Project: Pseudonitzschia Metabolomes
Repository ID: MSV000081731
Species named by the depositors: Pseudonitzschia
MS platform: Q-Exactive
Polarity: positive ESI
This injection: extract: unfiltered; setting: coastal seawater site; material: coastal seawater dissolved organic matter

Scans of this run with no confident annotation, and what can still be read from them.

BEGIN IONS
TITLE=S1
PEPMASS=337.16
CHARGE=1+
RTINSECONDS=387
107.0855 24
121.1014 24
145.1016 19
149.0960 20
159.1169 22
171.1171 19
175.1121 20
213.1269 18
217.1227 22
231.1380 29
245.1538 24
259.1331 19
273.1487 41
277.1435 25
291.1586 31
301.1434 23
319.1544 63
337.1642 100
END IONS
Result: Probably not a sample metabolite as such: calcium adduct ion, CaC13H31NO4S+. (p = 0.57)

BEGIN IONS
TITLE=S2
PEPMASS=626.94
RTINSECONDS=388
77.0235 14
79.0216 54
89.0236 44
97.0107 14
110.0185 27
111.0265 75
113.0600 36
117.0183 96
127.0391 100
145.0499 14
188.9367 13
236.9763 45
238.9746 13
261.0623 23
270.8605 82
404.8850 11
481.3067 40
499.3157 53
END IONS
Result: Fragments with one fitting formula: 127.0391 C6H7O3+, 113.0600 C6H9O2+, 89.0236 C3H5O3+, 77.0235 C2H5O3+.

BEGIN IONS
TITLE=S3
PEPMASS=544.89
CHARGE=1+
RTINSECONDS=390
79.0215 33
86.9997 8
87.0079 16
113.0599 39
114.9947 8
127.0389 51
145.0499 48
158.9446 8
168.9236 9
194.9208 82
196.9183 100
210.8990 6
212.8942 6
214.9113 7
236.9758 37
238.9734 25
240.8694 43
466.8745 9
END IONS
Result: Fragments with one fitting formula: 113.0599 C6H9O2+, 87.0079 C3H3O3+.

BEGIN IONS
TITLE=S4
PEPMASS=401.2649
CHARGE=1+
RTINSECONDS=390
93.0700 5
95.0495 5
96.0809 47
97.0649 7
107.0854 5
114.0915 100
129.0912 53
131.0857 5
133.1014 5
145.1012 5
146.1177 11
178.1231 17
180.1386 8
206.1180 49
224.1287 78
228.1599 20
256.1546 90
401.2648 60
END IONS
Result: Fragments with one fitting formula: 145.1012 C11H13+, 129.0912 C7H13O2+, 114.0915 C6H12NO+, 96.0809 C6H10N+, 95.0495 C6H7O+.

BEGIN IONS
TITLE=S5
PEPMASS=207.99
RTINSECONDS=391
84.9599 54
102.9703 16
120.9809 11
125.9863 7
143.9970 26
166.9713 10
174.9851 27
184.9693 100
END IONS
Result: Likely inorganic or metal-containing ion. (p = 0.80)

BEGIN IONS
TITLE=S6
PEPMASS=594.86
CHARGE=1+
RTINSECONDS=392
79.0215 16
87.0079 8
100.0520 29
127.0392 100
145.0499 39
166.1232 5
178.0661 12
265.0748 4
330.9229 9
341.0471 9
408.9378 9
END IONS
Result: Fragments with one fitting formula: 127.0392 C6H7O3+, 87.0079 C3H3O3+.

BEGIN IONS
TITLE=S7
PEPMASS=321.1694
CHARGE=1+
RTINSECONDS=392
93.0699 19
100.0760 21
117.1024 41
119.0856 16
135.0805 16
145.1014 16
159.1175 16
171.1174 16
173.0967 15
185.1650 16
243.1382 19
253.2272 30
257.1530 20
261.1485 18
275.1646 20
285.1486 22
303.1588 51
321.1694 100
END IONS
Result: Fragments with one fitting formula: 171.1174 C13H15+, 159.1175 C12H15+, 145.1014 C11H13+, 119.0856 C9H11+, 117.1024 C5H13N2O+, 100.0760 C5H10NO+, 93.0699 C7H9+.

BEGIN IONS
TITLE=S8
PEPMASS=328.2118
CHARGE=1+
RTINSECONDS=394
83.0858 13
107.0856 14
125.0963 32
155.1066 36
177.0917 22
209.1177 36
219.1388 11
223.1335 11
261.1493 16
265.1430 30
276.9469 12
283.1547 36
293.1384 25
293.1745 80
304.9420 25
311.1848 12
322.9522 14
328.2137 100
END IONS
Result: Fragments with one fitting formula: 125.0963 C8H13O+, 107.0856 C8H11+, 83.0858 C6H11+.

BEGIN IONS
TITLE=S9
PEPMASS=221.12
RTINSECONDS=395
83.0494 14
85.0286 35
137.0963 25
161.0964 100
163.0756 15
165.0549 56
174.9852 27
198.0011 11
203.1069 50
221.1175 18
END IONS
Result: Unassigned.

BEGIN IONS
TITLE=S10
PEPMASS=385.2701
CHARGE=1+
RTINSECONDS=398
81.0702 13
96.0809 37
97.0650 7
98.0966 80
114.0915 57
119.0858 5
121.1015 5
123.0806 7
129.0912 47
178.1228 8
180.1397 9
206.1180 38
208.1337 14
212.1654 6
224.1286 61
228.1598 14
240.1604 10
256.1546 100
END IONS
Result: Fragments with one fitting formula: 123.0806 C8H11O+, 121.1015 C9H13+, 119.0858 C9H11+, 114.0915 C6H12NO+, 98.0966 C6H12N+, 97.0650 C6H9O+, 96.0809 C6H10N+, 81.0702 C6H9+.

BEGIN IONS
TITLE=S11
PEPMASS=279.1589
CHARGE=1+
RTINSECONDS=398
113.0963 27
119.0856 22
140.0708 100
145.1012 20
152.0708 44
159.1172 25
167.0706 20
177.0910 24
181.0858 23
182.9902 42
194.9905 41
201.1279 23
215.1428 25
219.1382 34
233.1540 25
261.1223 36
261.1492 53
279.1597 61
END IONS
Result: Fragments with one fitting formula: 159.1172 C12H15+, 145.1012 C11H13+, 119.0856 C9H11+, 113.0963 C7H13O+.

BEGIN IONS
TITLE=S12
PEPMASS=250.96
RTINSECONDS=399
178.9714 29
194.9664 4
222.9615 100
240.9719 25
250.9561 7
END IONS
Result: Likely inorganic or metal-containing ion. (p = 0.80)

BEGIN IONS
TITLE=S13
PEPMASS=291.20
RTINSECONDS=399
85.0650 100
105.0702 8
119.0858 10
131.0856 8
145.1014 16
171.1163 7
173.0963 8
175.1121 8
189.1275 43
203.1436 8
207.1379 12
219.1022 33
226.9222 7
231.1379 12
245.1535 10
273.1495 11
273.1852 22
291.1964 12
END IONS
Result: Fragments with one fitting formula: 85.0650 C5H9O+.

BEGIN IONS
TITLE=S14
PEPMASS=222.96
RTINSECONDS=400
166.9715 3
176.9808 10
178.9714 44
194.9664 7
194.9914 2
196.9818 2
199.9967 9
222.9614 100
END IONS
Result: Likely inorganic or metal-containing ion. A better scan would help confirm this. (p = 0.78)

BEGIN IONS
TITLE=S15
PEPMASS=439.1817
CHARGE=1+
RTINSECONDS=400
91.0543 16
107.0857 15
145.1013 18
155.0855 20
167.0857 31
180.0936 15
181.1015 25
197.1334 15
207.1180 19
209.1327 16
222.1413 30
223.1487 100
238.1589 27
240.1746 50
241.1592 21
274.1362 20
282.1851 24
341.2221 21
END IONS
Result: Probably not a sample metabolite as such: calcium adduct ion, CaC13H34N3O9Na+. (p = 0.54)

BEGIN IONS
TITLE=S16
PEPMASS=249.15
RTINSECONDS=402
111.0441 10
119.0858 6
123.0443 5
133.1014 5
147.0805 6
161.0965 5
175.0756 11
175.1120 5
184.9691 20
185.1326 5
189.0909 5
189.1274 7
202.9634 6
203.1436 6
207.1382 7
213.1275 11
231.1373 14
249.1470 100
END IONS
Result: Fragments with one fitting formula: 133.1014 C10H13+, 123.0443 C7H7O2+, 119.0858 C9H11+.

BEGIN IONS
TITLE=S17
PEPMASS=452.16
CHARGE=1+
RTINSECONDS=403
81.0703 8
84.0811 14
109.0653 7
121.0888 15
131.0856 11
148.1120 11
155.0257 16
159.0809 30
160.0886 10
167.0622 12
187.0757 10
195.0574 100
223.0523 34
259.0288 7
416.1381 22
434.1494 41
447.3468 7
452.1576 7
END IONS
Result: Fragments with one fitting formula: 148.1120 C10H14N+, 131.0856 C10H11+, 109.0653 C7H9O+, 84.0811 C5H10N+, 81.0703 C6H9+.

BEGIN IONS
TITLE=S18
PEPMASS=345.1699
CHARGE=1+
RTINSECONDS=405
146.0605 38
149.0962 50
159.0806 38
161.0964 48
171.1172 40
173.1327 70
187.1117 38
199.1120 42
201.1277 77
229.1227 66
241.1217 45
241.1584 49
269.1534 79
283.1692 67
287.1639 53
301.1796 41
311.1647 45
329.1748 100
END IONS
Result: Fragments with one fitting formula: 173.1327 C13H17+, 171.1172 C13H15+.

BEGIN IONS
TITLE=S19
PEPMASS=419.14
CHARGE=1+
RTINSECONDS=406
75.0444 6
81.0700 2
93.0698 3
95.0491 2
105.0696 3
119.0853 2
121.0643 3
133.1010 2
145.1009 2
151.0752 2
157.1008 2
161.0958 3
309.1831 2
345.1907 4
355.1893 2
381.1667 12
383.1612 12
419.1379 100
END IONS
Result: Fragments with one fitting formula: 157.1008 C12H13+, 145.1009 C11H13+, 133.1010 C10H13+, 119.0853 C9H11+, 105.0696 C8H9+, 93.0698 C7H9+, 81.0700 C6H9+, 75.0444 C3H7O2+.

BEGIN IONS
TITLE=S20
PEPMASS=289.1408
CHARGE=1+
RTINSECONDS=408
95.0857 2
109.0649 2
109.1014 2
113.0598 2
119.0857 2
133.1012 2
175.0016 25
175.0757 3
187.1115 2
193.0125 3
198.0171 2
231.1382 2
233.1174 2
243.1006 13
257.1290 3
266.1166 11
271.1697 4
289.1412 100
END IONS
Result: Fragments with one fitting formula: 133.1012 C10H13+, 119.0857 C9H11+, 109.1014 C8H13+, 95.0857 C7H11+.

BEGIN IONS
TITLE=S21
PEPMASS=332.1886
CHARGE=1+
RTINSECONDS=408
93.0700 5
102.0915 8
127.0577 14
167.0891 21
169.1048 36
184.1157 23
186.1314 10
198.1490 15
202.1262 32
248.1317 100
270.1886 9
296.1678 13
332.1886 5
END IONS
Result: Fragments with one fitting formula: 102.0915 C5H12NO+.

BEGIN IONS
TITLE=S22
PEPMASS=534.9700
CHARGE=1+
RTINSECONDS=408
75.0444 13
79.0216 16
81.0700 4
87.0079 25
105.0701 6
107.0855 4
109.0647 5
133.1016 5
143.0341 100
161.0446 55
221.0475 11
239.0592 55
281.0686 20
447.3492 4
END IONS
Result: Fragments with one fitting formula: 105.0701 C8H9+, 87.0079 C3H3O3+, 75.0444 C3H7O2+.

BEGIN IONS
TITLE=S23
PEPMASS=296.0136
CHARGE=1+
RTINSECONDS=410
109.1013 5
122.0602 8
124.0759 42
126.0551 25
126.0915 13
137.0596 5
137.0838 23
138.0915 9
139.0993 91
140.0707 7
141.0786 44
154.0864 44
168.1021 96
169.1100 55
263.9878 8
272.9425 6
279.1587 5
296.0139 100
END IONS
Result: Not annotated.

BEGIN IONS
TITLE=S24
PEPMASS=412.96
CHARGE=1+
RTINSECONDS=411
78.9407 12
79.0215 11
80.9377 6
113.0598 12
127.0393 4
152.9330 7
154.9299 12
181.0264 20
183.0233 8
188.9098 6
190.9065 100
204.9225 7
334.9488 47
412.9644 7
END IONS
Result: Likely inorganic or metal-containing ion. (p = 0.80)

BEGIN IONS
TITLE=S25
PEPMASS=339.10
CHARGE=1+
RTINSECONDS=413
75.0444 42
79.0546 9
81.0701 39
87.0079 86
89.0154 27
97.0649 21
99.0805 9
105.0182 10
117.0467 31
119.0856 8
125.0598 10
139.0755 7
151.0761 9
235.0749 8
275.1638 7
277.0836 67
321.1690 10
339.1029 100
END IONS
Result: Fragments with one fitting formula: 151.0761 C9H11O2+, 119.0856 C9H11+, 105.0182 C3H5O4+, 97.0649 C6H9O+, 87.0079 C3H3O3+, 81.0701 C6H9+, 79.0546 C6H7+, 75.0444 C3H7O2+.
